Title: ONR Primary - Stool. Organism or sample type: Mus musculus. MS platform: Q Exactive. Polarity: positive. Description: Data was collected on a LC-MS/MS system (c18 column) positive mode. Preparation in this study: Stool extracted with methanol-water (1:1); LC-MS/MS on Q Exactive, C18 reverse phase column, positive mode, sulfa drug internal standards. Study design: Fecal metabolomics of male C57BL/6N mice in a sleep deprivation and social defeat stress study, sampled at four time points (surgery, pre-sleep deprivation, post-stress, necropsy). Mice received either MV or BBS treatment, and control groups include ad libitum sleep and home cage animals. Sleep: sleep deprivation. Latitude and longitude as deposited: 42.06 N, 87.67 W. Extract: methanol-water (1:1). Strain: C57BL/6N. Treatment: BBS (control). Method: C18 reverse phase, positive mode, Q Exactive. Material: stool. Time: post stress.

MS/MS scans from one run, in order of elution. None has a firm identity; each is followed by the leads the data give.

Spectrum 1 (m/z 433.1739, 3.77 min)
large (>50%): 433.1726 [precursor]
medium (10-50%): 146.0812 [C6H12NO3+]
small (<10%): 81.0698 [C6H9+]	83.0854 [C6H11+]	84.0810 [C5H10N+]	86.0967 [C5H12N+]	97.0282 [C5H5O2+]	109.1006 [C8H13+]	123.0551 [C6H7N2O+]	128.0708 [C6H10NO2+]	136.0620	189.1125 [C9H17O4+]	229.0745 [C14H10N2Na+]	304.2268	333.1728 [C22H23NO2+•]	335.1848 [C20H26NNaO2+•]	351.1806 [C20H26NNaO3+•]	369.1990
Annotation: Tentatively COc1cc(C=CC(=O)NCCCCNC(=O)C=Cc2ccc(O)cc2)ccc1O (C23H26N2O5, [M+Na]+). Likely class: Cinnamic acids and derivatives. Another ion of the same compound would help confirm this.

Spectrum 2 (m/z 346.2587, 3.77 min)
large (>50%): 60.0448 [C2H6NO+]
medium (10-50%): 173.1171 [C9H17O3+]	346.2594 [precursor]
small (<10%): 84.0806	99.0803 [C6H11O+]	139.1116 [C9H15O+]	142.1223 [C8H16NO+]	155.1066 [C9H15O2+]	160.1327 [C8H18NO2+]	196.1331	211.1322	214.1431 [C11H20NO3+]	232.1548 [C11H22NO4+]
Annotation: Ion formula probably C18H36NO5+. This scan alone may not settle the call.

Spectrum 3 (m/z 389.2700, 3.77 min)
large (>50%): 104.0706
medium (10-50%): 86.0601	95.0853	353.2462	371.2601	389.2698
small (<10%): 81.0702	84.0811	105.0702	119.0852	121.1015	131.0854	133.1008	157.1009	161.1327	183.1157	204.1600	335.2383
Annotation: Ion formula probably C24H37O4+. This scan alone may not settle the call.

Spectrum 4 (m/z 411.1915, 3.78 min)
large (>50%): 177.0545 [C10H9O3+]
medium (10-50%): 95.0855 [C7H11+]	145.0282 [C9H5O2+]	147.0438 [C9H7O2+]	189.1120 [C9H17O4+]	235.1438 [C13H19N2O2+]	265.1543 [C14H21N2O3+]	277.2156	393.2265	394.3106
small (<10%): 84.0808 [C5H10N+]	97.1012 [C7H13+]	109.1015 [C8H13+]	112.0756 [C6H10NO+]	125.0959 [C8H13O+]	159.1169 [C12H15+]	279.2316	411.1898 [precursor]
Annotation: Tentatively COc1cc(C=CC(=O)NCCCCNC(=O)C=Cc2ccc(O)cc2)ccc1O (C23H26N2O5, [M+H]+). Likely class: Cinnamic acids and derivatives.
Structure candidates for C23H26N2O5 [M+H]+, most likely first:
COc1cc(C=CC(=O)NCCCCNC(=O)C=Cc2ccc(O)cc2)ccc1O, p=68%
Coumaroyl feruloylputrescine, COc1cc(C=CC(=O)N(CCCCN)C(=O)C=Cc2ccc(O)cc2)ccc1O, p=4%
none of these, p=28%

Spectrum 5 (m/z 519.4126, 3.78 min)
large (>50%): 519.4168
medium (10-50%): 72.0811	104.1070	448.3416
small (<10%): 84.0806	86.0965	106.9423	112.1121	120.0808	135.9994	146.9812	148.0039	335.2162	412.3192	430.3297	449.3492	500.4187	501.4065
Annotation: Low-mass fragments fit 112.1121 C7H14N+, 104.1070 C5H14NO+, 86.0965 C5H12N+, 84.0806 C5H10N+, 72.0811 C4H10N+. No formula scored well. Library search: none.

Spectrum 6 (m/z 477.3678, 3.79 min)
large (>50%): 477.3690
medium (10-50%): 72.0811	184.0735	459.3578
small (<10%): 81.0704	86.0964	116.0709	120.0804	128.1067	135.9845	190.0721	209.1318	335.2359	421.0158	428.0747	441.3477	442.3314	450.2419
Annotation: Losses from the precursor: H2O to 459.3578, 2 H2O to 441.3477. Low-mass fragments fit 128.1067 C7H14NO+, 120.0804 C8H10N+, 116.0709 C5H10NO2+, 86.0964 C5H12N+, 81.0704 C6H9+, 72.0811 C4H10N+. No formula scored well. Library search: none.

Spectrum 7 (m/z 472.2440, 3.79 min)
large (>50%): 180.1019 [C10H14NO2+]
medium (10-50%): 303.1696 [C17H23N2O3+]	347.1600 [C18H23N2O5+]
small (<10%): 84.0810	86.0966	124.0757	168.0653	181.1057
Annotation: Ion formula probably C25H34N3O6+. Another ion of the same compound would help confirm this.

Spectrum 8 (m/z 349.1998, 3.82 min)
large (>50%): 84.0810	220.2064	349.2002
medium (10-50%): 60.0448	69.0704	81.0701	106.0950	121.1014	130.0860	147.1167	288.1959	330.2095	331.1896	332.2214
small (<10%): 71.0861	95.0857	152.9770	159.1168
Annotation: Losses from the precursor: H2O to 331.1896. Low-mass fragments fit 159.1168 C12H15+, 147.1167 C11H15+, 130.0860 C6H12NO2+, 121.1014 C9H13+, 95.0857 C7H11+, 84.0810 C5H10N+, 81.0701 C6H9+, 71.0861 C5H11+, 69.0704 C5H9+, 60.0448 C2H6NO+. No formula scored well. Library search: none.

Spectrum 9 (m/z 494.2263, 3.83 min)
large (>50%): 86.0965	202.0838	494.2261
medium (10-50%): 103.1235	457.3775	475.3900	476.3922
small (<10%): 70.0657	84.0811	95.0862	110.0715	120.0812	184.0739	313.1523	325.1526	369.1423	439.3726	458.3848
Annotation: Low-mass fragments fit 120.0812 C8H10N+, 103.1235 C5H15N2+, 86.0965 C5H12N+. No formula scored well. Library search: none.

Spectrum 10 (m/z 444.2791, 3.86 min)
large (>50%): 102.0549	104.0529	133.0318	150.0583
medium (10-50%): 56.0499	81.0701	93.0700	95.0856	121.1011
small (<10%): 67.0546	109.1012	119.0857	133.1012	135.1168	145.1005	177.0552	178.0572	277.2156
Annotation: Low-mass fragments fit 145.1005 C11H13+, 135.1168 C10H15+, 133.1012 C10H13+, 121.1011 C9H13+, 119.0857 C9H11+, 109.1012 C8H13+, 102.0549 C4H8NO2+, 95.0856 C7H11+, 93.0700 C7H9+, 81.0701 C6H9+, 67.0546 C5H7+, 56.0499 C3H6N+. Formula candidates: C23H42NO5S+, score 0.29. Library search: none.

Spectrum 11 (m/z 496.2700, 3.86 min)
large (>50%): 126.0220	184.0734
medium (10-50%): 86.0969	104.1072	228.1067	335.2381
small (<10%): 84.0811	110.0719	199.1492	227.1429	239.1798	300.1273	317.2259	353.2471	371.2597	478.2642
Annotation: Low-mass fragments fit 104.1072 C5H14NO+, 86.0969 C5H12N+. No formula scored well. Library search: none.

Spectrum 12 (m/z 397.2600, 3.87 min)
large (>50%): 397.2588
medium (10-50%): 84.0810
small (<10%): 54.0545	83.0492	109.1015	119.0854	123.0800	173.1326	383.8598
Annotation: Low-mass fragments fit 173.1326 C13H17+, 119.0854 C9H11+, 109.1015 C8H13+, 84.0810 C5H10N+, 83.0492 C5H7O+. Formula candidates: C23H33N4O2+, score 0.13. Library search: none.

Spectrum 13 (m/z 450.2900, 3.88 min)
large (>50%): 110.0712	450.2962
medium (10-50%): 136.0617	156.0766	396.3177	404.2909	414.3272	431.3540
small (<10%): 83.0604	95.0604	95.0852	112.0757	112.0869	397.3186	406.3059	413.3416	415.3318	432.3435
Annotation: Low-mass fragments fit 156.0766 C6H10N3O2+, 136.0617 C5H6N5+, 112.0869 C5H10N3+, 112.0757 C6H10NO+, 110.0712 C5H8N3+, 95.0852 C7H11+, 95.0604 C5H7N2+, 83.0604 C4H7N2+. No formula scored well. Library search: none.

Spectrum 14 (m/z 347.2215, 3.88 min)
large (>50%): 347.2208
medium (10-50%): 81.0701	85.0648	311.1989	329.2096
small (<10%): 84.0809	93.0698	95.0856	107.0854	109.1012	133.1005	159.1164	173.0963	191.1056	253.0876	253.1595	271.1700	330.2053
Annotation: Low-mass fragments fit 159.1164 C12H15+, 133.1005 C10H13+, 109.1012 C8H13+, 107.0854 C8H11+, 95.0856 C7H11+, 93.0698 C7H9+, 85.0648 C5H9O+, 84.0809 C5H10N+, 81.0701 C6H9+. No formula scored well. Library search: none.

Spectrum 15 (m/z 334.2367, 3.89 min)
large (>50%): 334.2374 [precursor]
medium (10-50%): 290.2108 [C18H28NO2+ loss of C2H4O]
small (<10%): 95.0852 [C7H11+]	133.1000	136.1435	146.0959 [C10H12N+]	162.0919 [C10H12NO+]	257.1663	258.1680	272.2007 [C18H26NO+ loss of C2H6O2]	301.1545	311.6656
Annotation: Ion formula probably C20H32NO3+. This scan alone may not settle the call.

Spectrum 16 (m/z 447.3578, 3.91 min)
large (>50%): 394.3103 [C27H40NO+ loss of 2 H2O + NH3]	412.3207 [C27H42NO2+ loss of H2O + NH3]	447.3579 [precursor]
medium (10-50%): 112.0756 [C6H10NO+]	114.0913 [C6H12NO+]	411.3369 [C27H43N2O+ loss of 2 H2O]	429.3473 [C27H45N2O2+ loss of H2O]	430.3325 [C27H44NO3+ loss of NH3]
small (<10%): 58.0656 [C3H8N+]	75.0919 [C3H11N2+]	140.1067 [C8H14NO+]	293.2260	295.2413	311.2357	319.2418 [C24H31+]	337.2519 [C24H33O+]	395.3132	413.3244
Annotation: Tentatively 1,3-diaminopropane-CA, CC(CCC(=O)NCCCN)C1CCC2C3C(O)CC4CC(O)CCC4(C)C3CC(O)C12C (C27H48N2O4, [M+H-H2O]+). Likely class: Steroids and steroid derivatives.
Structure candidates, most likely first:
1,3-diaminopropane-CA, CC(CCC(=O)NCCCN)C1CCC2C3C(O)CC4CC(O)CCC4(C)C3CC(O)C12C as [M+H-H2O]+, p=61%
CC(CCC(=O)NCCCN)C1CCC2C3CCC4CC(=O)CCC4(C)C3CC(O)C12C as [M+H]+ (in silico), p=3%
none of these, p=36%

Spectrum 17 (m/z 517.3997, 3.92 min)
large (>50%): 517.4016 [precursor]
medium (10-50%): 72.0811 [C4H10N+]	84.0808 [C5H10N+]	231.1342 [C10H19N2O4+]
small (<10%): 70.0656 [C4H8N+]	81.0707 [C6H9+]	104.1069 [C5H14NO+]	112.0757 [C6H10NO+]	126.0916 [C7H12NO+]	147.9164	171.1152	185.1319 [C14H17+]	247.8981	293.2138	328.7287	412.3232	428.3136	446.3250 [C27H44NO4+ loss of C4H9N]
Annotation: [M+H]+ of C31H52N2O4; a weak lead is CCCCCCCCCCCCCCCC(=O)NC(CN1CCCC1)C(O)c1ccc2c(c1)OCCO2 or something close to it.
Structure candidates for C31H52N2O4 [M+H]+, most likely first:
CCCCCCCCCCCCCCCC(=O)NC(CN1CCCC1)C(O)c1ccc2c(c1)OCCO2, p=59%
none of these, p=41%

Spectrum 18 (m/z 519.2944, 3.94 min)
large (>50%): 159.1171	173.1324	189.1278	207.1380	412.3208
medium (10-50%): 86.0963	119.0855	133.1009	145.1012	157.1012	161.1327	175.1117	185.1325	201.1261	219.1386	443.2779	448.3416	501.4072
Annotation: Low-mass fragments fit 173.1324 C13H17+, 161.1327 C12H17+, 159.1171 C12H15+, 157.1012 C12H13+, 145.1012 C11H13+, 133.1009 C10H13+, 119.0855 C9H11+, 86.0963 C5H12N+. No formula scored well. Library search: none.

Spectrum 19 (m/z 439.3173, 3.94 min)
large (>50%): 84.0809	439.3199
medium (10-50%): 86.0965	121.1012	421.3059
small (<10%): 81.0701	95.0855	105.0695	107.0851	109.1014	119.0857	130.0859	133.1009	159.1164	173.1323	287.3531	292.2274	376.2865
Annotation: Formula candidates: C24H43N2O5+, score 0.79. The first would be C24H42N2O5 as [M+H]+. Assuming C24H43N2O5+: assigned ions: 421.3059 C24H41N2O4+, 292.2274 C18H30NO2+, 173.1323 C13H17+, 159.1164 C12H15+, 133.1009 C10H13+, 130.0859 C6H12NO2+, 121.1012 C9H13+, 119.0857 C9H11+, 109.1014 C8H13+, 107.0851 C8H11+, 105.0695 C8H9+, 95.0855 C7H11+, 86.0965 C5H12N+, 84.0809 C5H10N+, 81.0701 C6H9+. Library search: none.

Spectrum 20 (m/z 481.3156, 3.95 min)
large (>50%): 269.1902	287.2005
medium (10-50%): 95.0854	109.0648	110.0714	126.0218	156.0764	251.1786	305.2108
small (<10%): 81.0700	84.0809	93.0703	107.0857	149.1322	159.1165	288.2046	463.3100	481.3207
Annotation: Likely formula C27H44O7 ([M+H]+, ion C27H45O7+).

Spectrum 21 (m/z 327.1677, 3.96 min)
large (>50%): 202.0838 [C10H13NNaO2+]	327.1680 [precursor]
small (<10%): 55.0545 [C4H7+]	69.0699 [C5H9+]	79.0542 [C6H7+]	83.0854 [C6H11+]	84.0810 [C5H10N+]	91.0541 [C7H7+]	95.0854 [C7H11+]	97.0647 [C6H9O+]	121.1013 [C9H13+]	123.0800 [C8H11O+]	135.0800 [C9H11O+]	147.0653	273.1821	291.1929	312.3670	317.0136
Annotation: Ion formula probably C17H24N2NaO3+.

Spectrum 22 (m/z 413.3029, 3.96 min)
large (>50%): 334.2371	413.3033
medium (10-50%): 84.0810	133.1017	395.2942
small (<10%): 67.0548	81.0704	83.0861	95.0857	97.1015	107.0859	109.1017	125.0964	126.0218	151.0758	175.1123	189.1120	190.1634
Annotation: Low-mass fragments fit 151.0758 C9H11O2+, 133.1017 C10H13+, 125.0964 C8H13O+, 109.1017 C8H13+, 107.0859 C8H11+, 97.1015 C7H13+, 95.0857 C7H11+, 84.0810 C5H10N+, 81.0704 C6H9+, 67.0548 C5H7+. No formula scored well. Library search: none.

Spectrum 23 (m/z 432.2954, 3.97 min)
large (>50%): 146.0811 [C6H12NO3+]
medium (10-50%): 87.0441 [C4H7O2+]	128.0705 [C6H10NO2+]	318.1912 [C15H28NO6+]
small (<10%): 60.0449 [C2H6NO+]	120.0654 [C4H10NO3+]	246.1714
Annotation: Ion formula probably C22H42NO7+. This scan alone may not settle the call.

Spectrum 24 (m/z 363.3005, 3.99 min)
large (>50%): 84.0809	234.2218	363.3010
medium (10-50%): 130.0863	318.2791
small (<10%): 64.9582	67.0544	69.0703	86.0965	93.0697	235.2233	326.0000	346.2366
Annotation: Losses from the precursor: CH3NO to 318.2791. Formula candidates: C22H39N2O2+, score 0.89. The first would be C22H38N2O2 as [M+H]+. Assuming C22H39N2O2+: assigned ions: 318.2791 C21H36NO+, 234.2218 C16H28N+, 130.0863 C6H12NO2+, 93.0697 C7H9+, 86.0965 C5H12N+, 84.0809 C5H10N+, 67.0544 C5H7+. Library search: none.

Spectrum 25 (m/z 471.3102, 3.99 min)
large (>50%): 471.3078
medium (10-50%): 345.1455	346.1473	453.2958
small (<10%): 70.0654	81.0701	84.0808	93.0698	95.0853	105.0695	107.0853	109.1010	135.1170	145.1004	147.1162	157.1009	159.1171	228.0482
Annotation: Low-mass fragments fit 159.1171 C12H15+, 157.1009 C12H13+, 147.1162 C11H15+, 135.1170 C10H15+, 109.1010 C8H13+, 107.0853 C8H11+, 105.0695 C8H9+, 95.0853 C7H11+, 93.0698 C7H9+, 84.0808 C5H10N+, 81.0701 C6H9+, 70.0654 C4H8N+. No formula scored well. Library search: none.
